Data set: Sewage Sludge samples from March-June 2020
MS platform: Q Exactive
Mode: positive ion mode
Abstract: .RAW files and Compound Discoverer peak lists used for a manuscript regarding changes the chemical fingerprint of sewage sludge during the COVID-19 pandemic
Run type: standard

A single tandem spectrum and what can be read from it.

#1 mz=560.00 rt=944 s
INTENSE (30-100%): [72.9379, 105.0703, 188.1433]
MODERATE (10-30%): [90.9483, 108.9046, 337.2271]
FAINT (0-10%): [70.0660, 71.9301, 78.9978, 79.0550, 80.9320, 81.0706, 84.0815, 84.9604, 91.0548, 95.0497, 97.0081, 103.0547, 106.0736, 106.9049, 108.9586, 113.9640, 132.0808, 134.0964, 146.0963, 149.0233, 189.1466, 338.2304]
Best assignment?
Reads as inorganic or metal-containing ion. A better scan would help confirm this.
